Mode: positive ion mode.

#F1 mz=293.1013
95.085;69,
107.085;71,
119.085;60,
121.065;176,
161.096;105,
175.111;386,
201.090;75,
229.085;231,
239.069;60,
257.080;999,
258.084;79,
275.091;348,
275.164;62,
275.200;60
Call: [M+H]+ of C15H16O6; a weak lead is Altenuene, COc1cc(O)c2c(c1)C1=CC(O)C(O)CC1(C)OC2=O or something close to it. Observed at 296 s.
Peak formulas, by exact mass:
  95.085 C7H11+ (loss of C8H6O6)
  107.085 C8H11+ (loss of C7H6O6)
  119.085 C9H11+ (loss of C6H6O6)
  121.065 C8H9O+ (loss of C7H8O5)
  161.096 C11H13O+ (loss of C4H4O5)
  175.111 C12H15O+ (loss of C3H2O5)
  201.090 C13H13O2+ (loss of C2H4O4)
  229.085 C14H13O3+ (loss of CH2O2 + H2O)
  239.069 C15H11O3+ (loss of 3 H2O)
  257.080 C15H13O4+ (loss of 2 H2O)
  275.091 C15H15O5+ (loss of H2O)
Chance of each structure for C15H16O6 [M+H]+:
  Altenuene, COc1cc(O)c2c(c1)C1=CC(O)C(O)CC1(C)OC2=O (48%)
  something else (52%)

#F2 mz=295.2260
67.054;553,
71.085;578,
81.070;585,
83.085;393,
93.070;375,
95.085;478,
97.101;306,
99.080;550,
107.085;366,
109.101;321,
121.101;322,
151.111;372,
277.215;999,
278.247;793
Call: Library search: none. No formula scored well. Mass differences fit H2O to 277.215. By mass alone: 151.111 C10H15O+, 121.101 C9H13+, 109.101 C8H13+, 107.085 C8H11+, 99.080 C6H11O+, 97.101 C7H13+, 95.085 C7H11+, 93.070 C7H9+, 83.085 C6H11+, 81.070 C6H9+, 71.085 C5H11+, 67.054 C5H7+. Observed at 310 s.

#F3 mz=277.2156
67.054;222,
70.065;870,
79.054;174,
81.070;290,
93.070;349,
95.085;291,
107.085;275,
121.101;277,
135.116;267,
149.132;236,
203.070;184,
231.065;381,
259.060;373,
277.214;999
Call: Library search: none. No formula scored well. By mass alone: 149.132 C11H17+, 135.116 C10H15+, 121.101 C9H13+, 107.085 C8H11+, 95.085 C7H11+, 93.070 C7H9+, 81.070 C6H9+, 79.054 C6H7+, 70.065 C4H8N+, 67.054 C5H7+. Observed at 309 s.

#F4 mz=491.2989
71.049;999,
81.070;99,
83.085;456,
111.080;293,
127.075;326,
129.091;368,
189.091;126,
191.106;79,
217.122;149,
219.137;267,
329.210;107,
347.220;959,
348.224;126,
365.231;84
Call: Best ion formula, uncertain: C28H43O7+. Observed at 285 s.
Peak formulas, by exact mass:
  71.049 C4H7O+
  81.070 C6H9+
  83.085 C6H11+
  111.080 C7H11O+
  127.075 C7H11O2+
  129.091 C7H13O2+
  189.091 C12H13O2+
  191.106 C12H15O2+
  217.122 C14H17O2+
  219.137 C14H19O2+
  329.210 C21H29O3+ (loss of C7H14O4)
  347.220 C21H31O4+ (loss of C7H12O3)
  365.231 C21H33O5+ (loss of C7H10O2)

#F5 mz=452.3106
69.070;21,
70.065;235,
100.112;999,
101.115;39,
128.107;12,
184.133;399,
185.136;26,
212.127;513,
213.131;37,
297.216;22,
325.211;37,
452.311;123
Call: Likely formula C24H41N3O5 ([M+H]+, ion C24H42N3O5+). Likely class: Peptidomimetics. Observed at 289 s.
Peak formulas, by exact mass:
  70.065 C4H8N+
  100.112 C6H14N+
  184.133 C10H18NO2+
  212.127 C11H18NO3+
  452.311 C24H42N3O5+ precursor

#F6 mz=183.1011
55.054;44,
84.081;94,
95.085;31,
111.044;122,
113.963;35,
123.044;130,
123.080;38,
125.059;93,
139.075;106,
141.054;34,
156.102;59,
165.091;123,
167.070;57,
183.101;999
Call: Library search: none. No formula scored well. Mass differences fit H2O to 165.091, C3H6 to 141.054, C2H4O2 to 123.080. By mass alone: 141.054 C7H9O3+, 125.059 C7H9O2+, 123.080 C8H11O+, 123.044 C7H7O2+, 111.044 C6H7O2+, 95.085 C7H11+, 55.054 C4H7+. Observed at 302 s.

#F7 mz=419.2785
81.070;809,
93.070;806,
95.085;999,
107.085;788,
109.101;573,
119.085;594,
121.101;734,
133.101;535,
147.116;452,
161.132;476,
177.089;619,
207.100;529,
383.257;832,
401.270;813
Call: Likely formula C25H38O5 ([M+H]+, ion C25H39O5+). Observed at 305 s.
Peak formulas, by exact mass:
  81.070 C6H9+
  93.070 C7H9+
  95.085 C7H11+
  107.085 C8H11+
  109.101 C8H13+
  119.085 C9H11+
  121.101 C9H13+
  133.101 C10H13+
  147.116 C11H15+
  161.132 C12H17+
  383.257 C25H35O3+ (loss of 2 H2O)

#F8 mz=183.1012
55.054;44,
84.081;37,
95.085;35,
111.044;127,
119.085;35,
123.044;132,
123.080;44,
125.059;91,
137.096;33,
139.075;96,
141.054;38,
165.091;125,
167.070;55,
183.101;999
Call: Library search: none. No formula scored well. Mass differences fit H2O to 165.091, C3H6 to 141.054, C2H4O2 to 123.080, CH2O2 + H2O to 119.085. By mass alone: 141.054 C7H9O3+, 137.096 C9H13O+, 125.059 C7H9O2+, 123.080 C8H11O+, 123.044 C7H7O2+, 119.085 C9H11+, 111.044 C6H7O2+, 95.085 C7H11+, 55.054 C4H7+. Observed at 280 s.

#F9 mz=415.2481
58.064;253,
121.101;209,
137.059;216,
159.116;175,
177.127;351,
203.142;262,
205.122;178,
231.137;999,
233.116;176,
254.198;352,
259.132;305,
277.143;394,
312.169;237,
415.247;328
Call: Best ion formula, uncertain: C25H35O5+. This ion alone may not settle the call. Observed at 288 s.
Peak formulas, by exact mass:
  121.101 C9H13+
  137.059 C8H9O2+
  159.116 C12H15+
  177.127 C12H17O+
  203.142 C14H19O+
  205.122 C13H17O2+
  231.137 C15H19O2+ (loss of C10H16O3)
  233.116 C14H17O3+ (loss of C11H18O2)
  259.132 C16H19O3+ (loss of C9H16O2)
  277.143 C16H21O4+ (loss of C9H14O)
  415.247 C25H35O5+ precursor

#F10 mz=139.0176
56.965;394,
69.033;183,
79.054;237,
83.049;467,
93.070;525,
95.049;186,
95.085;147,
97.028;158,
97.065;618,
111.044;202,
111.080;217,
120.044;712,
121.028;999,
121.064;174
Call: Probably not a sample metabolite as such: calcium adduct ion, CaC4H7N2O+. This scan alone may not settle the call. Observed at 299 s.

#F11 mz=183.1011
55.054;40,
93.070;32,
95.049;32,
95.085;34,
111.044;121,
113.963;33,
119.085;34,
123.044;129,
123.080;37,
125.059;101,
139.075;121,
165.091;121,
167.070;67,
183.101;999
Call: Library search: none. No formula scored well. Mass differences fit H2O to 165.091, C2H4O2 to 123.080, CH2O2 + H2O to 119.085. By mass alone: 125.059 C7H9O2+, 123.080 C8H11O+, 123.044 C7H7O2+, 119.085 C9H11+, 111.044 C6H7O2+, 95.085 C7H11+, 95.049 C6H7O+, 93.070 C7H9+, 55.054 C4H7+. Observed at 323 s.

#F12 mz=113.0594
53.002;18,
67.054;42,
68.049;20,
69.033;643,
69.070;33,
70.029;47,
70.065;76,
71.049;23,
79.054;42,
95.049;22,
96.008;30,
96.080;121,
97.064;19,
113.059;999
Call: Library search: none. No formula scored well. By mass alone: 79.054 C6H7+, 70.029 C3H4NO+, 69.070 C5H9+, 69.033 C4H5O+, 67.054 C5H7+. Observed at 317 s.

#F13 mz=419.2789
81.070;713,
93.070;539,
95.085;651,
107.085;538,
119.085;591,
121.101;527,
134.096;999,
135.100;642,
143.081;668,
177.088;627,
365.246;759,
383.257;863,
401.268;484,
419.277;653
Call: Likely formula C25H38O5 ([M+H]+, ion C25H39O5+). Observed at 281 s.
Peak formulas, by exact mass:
  81.070 C6H9+
  93.070 C7H9+
  95.085 C7H11+
  107.085 C8H11+
  119.085 C9H11+
  121.101 C9H13+
  365.246 C25H33O2+ (loss of 3 H2O)
  383.257 C25H35O3+ (loss of 2 H2O)
  401.268 C25H37O4+ (loss of H2O)
  419.277 C25H39O5+ precursor

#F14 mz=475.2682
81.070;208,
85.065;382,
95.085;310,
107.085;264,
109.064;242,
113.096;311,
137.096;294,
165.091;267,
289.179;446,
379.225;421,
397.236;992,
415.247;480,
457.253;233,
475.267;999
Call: Best ion formula, uncertain: C27H39O7+. Observed at 284 s.
Peak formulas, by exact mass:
  81.070 C6H9+
  85.065 C5H9O+
  95.085 C7H11+
  107.085 C8H11+
  109.064 C7H9O+
  113.096 C7H13O+
  137.096 C9H13O+
  165.091 C10H13O2+
  289.179 C18H25O3+ (loss of C9H14O4)
  379.225 C25H31O3+ (loss of C2H8O4)
  397.236 C25H33O4+ (loss of C2H6O3)
  415.247 C25H35O5+ (loss of C2H4O2)
  475.267 C27H39O7+ precursor

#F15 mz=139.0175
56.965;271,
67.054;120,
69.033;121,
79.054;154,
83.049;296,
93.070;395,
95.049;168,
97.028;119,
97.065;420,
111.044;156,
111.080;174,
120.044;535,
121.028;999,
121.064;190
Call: Probably not a sample metabolite as such: calcium adduct ion, CaC4H7N2O+. This scan alone may not settle the call. Observed at 279 s.

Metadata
Organism: Alternaria
Acquired on: Q Exactive
Preparation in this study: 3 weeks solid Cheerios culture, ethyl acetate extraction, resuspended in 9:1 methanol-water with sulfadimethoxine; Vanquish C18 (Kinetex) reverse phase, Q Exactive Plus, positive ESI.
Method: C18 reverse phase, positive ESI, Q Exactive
Time: 3 weeks
Material: fungal culture extract
Extract: ethyl acetate
Project: Chemical and Genetic Fungal Diversity
Keywords: LCMS, ALTERNARIA
